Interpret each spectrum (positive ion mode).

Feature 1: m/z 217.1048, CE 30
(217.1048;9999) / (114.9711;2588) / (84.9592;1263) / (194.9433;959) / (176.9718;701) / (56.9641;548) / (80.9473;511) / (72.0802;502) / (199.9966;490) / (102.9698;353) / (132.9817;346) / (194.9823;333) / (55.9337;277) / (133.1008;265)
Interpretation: Ion formula probably C8H18NaO5+. The call may need more than this one scan.

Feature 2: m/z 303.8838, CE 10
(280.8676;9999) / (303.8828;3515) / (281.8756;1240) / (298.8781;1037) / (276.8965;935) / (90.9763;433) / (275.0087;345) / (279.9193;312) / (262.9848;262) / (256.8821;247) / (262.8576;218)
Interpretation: Reads as inorganic or metal-containing ion.

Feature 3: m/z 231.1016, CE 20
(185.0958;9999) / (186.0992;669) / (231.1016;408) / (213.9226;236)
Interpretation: Ion C14H15O3+, likely [M+H]+ of C14H14O3; structure open.
Peaks:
m/z 231.1016 precursor
m/z 185.0958 C13H13O+

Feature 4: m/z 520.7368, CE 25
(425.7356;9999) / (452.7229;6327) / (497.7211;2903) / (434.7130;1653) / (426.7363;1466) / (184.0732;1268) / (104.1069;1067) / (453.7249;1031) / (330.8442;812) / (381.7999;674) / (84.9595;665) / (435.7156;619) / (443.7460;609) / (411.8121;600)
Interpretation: Reads as inorganic or metal-containing ion.

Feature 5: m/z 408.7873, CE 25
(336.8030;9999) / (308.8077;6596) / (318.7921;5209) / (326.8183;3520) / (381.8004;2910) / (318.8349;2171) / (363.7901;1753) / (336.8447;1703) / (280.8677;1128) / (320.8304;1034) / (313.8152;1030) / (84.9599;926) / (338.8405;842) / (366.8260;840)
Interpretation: Reads as inorganic or metal-containing ion.

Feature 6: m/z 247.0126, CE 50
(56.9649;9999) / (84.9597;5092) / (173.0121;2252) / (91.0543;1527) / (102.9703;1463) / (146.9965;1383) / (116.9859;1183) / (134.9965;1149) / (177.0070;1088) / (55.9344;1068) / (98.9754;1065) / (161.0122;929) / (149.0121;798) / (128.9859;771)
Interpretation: Probably not a sample metabolite as such: calcium adduct ion, CaC7H11O7+.

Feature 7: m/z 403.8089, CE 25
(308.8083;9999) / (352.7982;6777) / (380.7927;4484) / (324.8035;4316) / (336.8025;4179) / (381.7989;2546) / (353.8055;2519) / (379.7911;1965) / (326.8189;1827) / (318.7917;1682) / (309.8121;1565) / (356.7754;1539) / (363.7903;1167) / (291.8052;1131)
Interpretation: Reads as inorganic or metal-containing ion.

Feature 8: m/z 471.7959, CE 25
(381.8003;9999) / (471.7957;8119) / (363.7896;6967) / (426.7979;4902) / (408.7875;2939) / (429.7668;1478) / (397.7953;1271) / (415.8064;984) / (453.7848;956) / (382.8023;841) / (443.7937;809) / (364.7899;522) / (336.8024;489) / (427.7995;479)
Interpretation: Reads as inorganic or metal-containing ion.

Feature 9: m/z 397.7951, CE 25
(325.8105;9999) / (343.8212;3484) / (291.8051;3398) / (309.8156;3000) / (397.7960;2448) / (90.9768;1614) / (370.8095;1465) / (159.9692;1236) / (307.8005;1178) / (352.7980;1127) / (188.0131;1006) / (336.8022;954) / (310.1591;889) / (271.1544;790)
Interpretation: Reads as inorganic or metal-containing ion.

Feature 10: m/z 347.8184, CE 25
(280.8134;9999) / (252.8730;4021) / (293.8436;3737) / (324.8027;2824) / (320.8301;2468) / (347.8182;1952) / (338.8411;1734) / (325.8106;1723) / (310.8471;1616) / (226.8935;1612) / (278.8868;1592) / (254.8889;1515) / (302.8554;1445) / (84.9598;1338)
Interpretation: Reads as inorganic or metal-containing ion.

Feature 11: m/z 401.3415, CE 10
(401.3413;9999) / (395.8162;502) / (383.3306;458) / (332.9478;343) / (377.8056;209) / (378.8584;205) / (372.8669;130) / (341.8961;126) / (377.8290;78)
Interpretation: Ion formula probably C27H45O2+.

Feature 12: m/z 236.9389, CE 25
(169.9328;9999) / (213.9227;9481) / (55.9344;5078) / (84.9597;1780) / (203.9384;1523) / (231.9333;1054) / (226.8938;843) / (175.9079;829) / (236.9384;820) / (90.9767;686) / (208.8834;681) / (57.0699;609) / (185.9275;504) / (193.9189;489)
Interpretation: Reads as inorganic or metal-containing ion.

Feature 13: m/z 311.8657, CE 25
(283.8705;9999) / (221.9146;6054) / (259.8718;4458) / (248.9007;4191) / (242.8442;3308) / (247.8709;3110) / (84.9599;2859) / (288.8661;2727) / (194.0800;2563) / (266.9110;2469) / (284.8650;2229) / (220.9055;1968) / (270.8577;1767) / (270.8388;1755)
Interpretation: Reads as inorganic or metal-containing ion.

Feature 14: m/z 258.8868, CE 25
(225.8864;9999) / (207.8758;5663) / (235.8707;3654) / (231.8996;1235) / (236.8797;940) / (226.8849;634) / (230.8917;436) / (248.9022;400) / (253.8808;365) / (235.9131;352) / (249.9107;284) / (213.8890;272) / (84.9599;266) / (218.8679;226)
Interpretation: Probably not a sample metabolite as such: iron adduct ion, Fe2C4H5NO5+.

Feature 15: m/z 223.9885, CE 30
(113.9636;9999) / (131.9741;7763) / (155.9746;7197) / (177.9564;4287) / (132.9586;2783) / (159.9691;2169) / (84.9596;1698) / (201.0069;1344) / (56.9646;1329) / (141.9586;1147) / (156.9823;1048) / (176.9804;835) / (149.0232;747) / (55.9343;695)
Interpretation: Reads as inorganic or metal-containing ion.

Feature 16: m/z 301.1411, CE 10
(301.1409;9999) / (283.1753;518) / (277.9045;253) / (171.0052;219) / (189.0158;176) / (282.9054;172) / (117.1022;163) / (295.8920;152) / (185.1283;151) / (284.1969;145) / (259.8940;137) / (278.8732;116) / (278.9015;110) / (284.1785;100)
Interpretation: Ion formula probably C16H22NaO4+. A better scan would help confirm this.

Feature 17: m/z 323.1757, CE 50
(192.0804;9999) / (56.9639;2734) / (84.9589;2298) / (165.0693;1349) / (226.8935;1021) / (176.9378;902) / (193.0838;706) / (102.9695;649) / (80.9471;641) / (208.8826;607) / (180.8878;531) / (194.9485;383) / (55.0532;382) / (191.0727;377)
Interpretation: Ion formula probably C20H23N2O2+.
Peaks:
m/z 192.0804 C14H10N+
m/z 165.0693 C13H9+
Ranked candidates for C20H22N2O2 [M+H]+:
COC(=O)C(NCc1ccc(-c2ccccc2C#N)cc1)C(C)C, p=0.29
other, p=0.71

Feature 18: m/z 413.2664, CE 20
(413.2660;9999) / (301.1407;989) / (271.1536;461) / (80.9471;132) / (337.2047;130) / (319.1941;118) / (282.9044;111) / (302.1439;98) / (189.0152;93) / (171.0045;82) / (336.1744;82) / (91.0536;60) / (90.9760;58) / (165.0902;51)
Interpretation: Tentatively Dioctyl Phthalate, CCCCCCCCOC(=O)c1ccccc1C(=O)OCCCCCCCC or a related isomer (C24H38O4, [M+Na]+). Likely class: Benzene and substituted derivatives.
Peaks:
m/z 413.2660 precursor
m/z 301.1407 C16H22NaO4+
m/z 189.0152 C8H6NaO4+
m/z 165.0902 C10H13O2+
m/z 91.0536 C7H7+
Ranked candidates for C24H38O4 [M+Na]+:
Dioctyl Phthalate, CCCCCCCCOC(=O)c1ccccc1C(=O)OCCCCCCCC, p=0.44
Diisooctyl phthalate, CC(C)CCCCCOC(=O)c1ccccc1C(=O)OCCCCCC(C)C, p=0.17
other, p=0.39

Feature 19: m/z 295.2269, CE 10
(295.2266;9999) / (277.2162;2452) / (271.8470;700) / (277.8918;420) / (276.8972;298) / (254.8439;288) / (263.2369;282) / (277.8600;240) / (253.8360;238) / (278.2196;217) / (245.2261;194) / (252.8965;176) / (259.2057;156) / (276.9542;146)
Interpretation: Ion formula probably C18H31O3+.
Peaks:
m/z 295.2266 precursor
m/z 277.2162 C18H29O2+
m/z 259.2057 C18H27O+

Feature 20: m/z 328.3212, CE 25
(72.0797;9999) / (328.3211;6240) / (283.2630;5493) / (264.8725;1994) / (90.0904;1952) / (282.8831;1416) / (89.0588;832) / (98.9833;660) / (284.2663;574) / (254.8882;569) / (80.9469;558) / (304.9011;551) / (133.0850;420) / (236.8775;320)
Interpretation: Ion C20H42NO2+, likely [M+H]+ of C20H41NO2; structure open.

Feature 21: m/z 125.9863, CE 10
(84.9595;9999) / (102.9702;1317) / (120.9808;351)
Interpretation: Probably not a sample metabolite as such: calcium adduct ion, CaC3H4NO2+.

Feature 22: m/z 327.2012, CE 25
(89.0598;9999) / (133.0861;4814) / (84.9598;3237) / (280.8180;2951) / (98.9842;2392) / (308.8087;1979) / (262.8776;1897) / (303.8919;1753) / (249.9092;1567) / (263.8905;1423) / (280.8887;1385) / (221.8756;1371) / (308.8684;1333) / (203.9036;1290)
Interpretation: [M+H]+ of C14H30O8; best candidate, uncertain: heptaethylene glycol, OCCOCCOCCOCCOCCOCCOCCO. Much of the strong signal is not assigned to this ion.

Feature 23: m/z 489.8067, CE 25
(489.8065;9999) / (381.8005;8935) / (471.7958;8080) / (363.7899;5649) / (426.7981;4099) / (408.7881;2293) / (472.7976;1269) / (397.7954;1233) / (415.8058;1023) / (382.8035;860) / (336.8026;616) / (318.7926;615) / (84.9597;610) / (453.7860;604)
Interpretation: Reads as inorganic or metal-containing ion.

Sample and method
Organism listed for the study: Homo sapiens
Project: Recurrent unidentified spectra of human plasma (consensus spectra)
